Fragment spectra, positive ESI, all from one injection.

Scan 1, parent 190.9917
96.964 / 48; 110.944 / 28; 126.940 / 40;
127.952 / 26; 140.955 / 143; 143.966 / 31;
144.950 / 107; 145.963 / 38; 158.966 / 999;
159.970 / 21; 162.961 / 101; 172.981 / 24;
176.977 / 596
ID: Reads as inorganic or metal-containing ion. RT 911 s.

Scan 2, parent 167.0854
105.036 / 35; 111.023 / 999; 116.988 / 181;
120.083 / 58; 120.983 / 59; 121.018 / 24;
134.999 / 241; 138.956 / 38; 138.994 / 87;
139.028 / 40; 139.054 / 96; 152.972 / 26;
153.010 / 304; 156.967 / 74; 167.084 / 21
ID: Reads as calcium adduct ion (CaC7H15N2+). RT 927 s.

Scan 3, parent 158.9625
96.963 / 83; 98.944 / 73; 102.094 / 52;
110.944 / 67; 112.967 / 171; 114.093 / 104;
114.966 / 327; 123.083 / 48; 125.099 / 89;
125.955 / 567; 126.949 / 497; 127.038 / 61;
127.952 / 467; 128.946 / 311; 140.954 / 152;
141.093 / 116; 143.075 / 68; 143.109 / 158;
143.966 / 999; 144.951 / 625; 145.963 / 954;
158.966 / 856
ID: Reads as inorganic or metal-containing ion. RT 933 s.

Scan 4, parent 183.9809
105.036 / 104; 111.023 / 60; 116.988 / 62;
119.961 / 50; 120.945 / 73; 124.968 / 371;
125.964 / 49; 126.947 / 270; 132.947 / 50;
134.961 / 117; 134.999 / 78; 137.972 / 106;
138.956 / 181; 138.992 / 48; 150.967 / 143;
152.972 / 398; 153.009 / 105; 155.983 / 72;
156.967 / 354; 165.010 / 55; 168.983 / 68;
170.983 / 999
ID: Reads as inorganic or metal-containing ion. RT 943 s.

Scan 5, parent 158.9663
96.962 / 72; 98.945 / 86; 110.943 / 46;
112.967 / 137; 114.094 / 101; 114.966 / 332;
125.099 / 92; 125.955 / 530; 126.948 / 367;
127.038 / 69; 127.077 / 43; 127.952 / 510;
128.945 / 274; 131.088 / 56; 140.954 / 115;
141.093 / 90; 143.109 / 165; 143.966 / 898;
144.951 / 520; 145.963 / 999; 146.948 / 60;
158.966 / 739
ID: Reads as inorganic or metal-containing ion. RT 946 s.

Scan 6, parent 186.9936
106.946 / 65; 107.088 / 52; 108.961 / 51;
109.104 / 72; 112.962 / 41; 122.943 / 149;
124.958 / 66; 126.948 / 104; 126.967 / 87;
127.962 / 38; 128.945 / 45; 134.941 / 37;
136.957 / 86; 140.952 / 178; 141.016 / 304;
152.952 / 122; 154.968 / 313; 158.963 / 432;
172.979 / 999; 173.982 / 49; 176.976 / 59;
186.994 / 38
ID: Reads as inorganic or metal-containing ion. RT 951 s.

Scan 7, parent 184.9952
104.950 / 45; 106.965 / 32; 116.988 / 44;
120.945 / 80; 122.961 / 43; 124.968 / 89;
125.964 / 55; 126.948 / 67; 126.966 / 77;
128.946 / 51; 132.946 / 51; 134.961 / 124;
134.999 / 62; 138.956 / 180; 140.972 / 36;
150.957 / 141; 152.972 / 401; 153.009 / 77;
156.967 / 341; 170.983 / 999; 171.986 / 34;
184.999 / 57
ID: Reads as inorganic or metal-containing ion. RT 952 s.

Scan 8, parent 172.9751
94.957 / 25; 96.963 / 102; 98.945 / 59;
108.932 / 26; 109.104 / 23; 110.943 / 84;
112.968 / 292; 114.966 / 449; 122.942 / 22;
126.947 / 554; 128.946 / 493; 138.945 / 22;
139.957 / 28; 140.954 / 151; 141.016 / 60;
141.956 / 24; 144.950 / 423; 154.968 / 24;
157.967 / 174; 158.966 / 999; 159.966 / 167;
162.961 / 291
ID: Reads as inorganic or metal-containing ion. RT 953 s.

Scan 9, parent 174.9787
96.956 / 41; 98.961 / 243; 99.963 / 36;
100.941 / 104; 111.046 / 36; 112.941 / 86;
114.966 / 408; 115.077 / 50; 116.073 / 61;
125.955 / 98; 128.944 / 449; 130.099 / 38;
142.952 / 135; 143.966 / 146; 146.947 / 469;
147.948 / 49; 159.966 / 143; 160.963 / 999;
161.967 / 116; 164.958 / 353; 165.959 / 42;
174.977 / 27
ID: Reads as inorganic or metal-containing ion. RT 956 s.

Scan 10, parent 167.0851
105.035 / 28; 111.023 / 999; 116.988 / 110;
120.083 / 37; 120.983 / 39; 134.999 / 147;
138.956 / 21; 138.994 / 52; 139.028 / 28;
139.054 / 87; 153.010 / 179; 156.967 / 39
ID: Reads as calcium adduct ion (CaC7H15N2+). RT 963 s.

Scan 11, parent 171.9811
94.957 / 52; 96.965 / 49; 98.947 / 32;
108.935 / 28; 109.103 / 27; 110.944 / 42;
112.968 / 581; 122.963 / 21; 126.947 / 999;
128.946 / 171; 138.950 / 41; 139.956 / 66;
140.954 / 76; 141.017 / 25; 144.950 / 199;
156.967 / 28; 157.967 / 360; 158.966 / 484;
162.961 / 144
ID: Reads as inorganic or metal-containing ion. RT 966 s.

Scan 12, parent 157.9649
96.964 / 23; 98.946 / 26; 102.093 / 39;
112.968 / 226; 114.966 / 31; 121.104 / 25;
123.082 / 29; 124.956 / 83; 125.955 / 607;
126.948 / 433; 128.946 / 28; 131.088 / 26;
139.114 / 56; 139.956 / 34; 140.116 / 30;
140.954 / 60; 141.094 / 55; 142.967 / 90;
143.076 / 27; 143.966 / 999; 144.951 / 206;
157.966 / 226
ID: Reads as inorganic or metal-containing ion. RT 968 s.

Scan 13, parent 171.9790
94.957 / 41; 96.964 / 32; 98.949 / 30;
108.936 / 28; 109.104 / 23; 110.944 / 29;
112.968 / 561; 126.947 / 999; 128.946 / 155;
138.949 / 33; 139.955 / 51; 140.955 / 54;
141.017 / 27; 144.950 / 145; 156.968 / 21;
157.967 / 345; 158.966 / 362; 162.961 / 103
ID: Reads as inorganic or metal-containing ion. RT 990 s.

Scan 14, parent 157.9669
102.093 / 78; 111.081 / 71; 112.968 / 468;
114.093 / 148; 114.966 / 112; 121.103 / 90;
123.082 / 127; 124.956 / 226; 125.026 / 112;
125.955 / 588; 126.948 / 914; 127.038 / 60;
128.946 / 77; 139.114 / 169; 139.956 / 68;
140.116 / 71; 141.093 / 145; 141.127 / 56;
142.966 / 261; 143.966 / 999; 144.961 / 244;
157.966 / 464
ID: Reads as inorganic or metal-containing ion. RT 1001 s.

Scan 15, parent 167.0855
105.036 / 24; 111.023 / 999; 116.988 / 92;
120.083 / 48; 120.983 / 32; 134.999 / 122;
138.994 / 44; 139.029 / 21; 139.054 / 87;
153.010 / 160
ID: Reads as calcium adduct ion (CaC7H15N2+). RT 1002 s.

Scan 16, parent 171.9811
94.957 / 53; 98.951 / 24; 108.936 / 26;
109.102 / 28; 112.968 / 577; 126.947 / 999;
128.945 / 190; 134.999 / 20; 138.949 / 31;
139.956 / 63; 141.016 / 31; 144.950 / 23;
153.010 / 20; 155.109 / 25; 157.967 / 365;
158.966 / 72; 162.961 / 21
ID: Reads as inorganic or metal-containing ion. RT 1015 s.

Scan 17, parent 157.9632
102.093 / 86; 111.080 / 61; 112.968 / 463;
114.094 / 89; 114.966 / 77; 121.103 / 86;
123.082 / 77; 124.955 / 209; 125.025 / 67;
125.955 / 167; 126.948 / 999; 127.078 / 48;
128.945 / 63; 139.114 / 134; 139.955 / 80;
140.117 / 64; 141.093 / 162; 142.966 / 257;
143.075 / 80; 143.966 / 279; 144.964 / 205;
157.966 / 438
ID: Reads as inorganic or metal-containing ion. RT 1036 s.

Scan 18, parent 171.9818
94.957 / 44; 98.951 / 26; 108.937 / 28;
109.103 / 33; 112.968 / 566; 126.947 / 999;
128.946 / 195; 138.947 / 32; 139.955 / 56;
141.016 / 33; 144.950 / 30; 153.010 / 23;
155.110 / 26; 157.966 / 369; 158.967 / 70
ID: Reads as inorganic or metal-containing ion. RT 1053 s.

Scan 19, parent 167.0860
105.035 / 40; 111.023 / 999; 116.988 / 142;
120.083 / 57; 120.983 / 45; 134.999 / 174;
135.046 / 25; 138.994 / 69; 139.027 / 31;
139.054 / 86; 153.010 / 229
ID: Reads as calcium adduct ion (CaC7H15N2+). RT 1063 s.

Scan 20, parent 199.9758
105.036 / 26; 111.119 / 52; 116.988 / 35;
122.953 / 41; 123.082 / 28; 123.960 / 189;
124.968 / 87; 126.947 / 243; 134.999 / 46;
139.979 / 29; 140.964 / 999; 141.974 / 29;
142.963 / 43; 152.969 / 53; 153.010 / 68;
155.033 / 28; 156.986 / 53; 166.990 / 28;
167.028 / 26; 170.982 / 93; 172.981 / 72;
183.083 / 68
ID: Reads as inorganic or metal-containing ion. RT 1079 s.

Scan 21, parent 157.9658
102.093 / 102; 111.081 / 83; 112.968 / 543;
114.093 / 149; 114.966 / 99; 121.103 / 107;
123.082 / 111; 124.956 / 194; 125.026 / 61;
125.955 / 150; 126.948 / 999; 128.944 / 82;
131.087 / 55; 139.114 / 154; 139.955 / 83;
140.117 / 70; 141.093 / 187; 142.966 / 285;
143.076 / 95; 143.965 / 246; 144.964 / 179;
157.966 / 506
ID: Reads as inorganic or metal-containing ion. RT 1090 s.

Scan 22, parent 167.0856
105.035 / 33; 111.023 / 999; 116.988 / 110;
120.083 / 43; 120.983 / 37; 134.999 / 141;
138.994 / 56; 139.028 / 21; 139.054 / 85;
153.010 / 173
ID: Reads as calcium adduct ion (CaC7H15N2+). RT 1102 s.

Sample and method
Acquired on: Bruker qTOF
Study design: A 1 micromolar amino acid standard mix was measured on a Bruker qTOF mass spectrometer, likely as a reference dataset for GNPS. There is no biological comparison.
Preparation in this study: 1 micromolar amino acid standard mix analysed on a Bruker HD qTOF.
Sample metadata: run type: standard; material: amino acid standard mix, 1 micromolar
Title: amino acid standard
MassIVE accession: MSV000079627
